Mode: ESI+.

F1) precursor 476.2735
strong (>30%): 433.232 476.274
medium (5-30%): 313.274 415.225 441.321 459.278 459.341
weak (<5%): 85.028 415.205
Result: Tentatively the lipid PE O-16:0 (C21H44NO7P, [M+Na]+). This ion alone may not settle the call. Eluted at 1.8 min.
Peaks: 85.028 C4H5O2+ | 313.274 C19H37O3+ (loss of C2H7NNaO4P) | 433.232 C19H39NaO7P+ (loss of C2H5N) | 476.274 C21H44NNaO7P+ (precursor)

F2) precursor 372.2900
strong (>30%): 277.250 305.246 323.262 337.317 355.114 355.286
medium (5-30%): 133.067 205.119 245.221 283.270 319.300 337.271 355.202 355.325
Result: No formula scored well. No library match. Eluted at 1.9 min.

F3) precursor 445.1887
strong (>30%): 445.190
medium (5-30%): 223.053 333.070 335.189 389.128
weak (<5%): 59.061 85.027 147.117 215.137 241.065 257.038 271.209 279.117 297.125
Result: By mass alone: 147.117 C11H15+, 59.061 C2H7N2+. No formula scored well. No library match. Eluted at 1.6 min.

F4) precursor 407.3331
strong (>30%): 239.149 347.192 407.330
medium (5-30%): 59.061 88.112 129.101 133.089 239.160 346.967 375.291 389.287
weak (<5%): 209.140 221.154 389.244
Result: By mass alone: 88.112 C5H14N+, 59.061 C2H7N2+. No formula scored well. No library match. Eluted at 1.7 min.

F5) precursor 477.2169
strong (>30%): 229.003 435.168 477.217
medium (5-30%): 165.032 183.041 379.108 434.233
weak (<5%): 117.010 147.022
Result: Ion formula probably C22H39O7P2+. Eluted at 1.7 min.
Peaks: 229.003 C5H11O6P2+ | 379.108 C15H25O7P2+ (loss of C7H14) | 435.168 C19H33O7P2+ (loss of C3H6) | 477.217 C22H39O7P2+ (precursor)

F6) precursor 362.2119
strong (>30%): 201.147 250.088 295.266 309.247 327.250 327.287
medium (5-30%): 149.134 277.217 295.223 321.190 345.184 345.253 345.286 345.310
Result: Ion formula probably C24H28NO2+. Some main peaks are unassigned, so the spectrum may be mixed. Eluted at 2.0 min.

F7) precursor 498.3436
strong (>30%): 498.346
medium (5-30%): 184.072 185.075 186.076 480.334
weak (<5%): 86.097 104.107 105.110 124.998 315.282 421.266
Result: Neutral losses: H2O to 480.334. By mass alone: 104.107 C5H14NO+. Commonly read as 104.107 (choline), though other structures fit. No formula scored well. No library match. Eluted at 1.6 min.

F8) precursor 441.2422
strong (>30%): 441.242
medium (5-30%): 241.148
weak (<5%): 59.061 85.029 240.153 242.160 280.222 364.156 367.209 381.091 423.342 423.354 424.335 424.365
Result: By mass alone: 85.029 C4H5O2+. No formula scored well. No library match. Eluted at 2.1 min.

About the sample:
Sample origin: Mus musculus
Genotype: wild type
Method: positive mode
Material: tibialis anterior skeletal muscle
Title: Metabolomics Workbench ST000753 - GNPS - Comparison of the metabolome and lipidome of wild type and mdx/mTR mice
Tags: Metabolomics Workbench, ST000753, MS analysis
Repository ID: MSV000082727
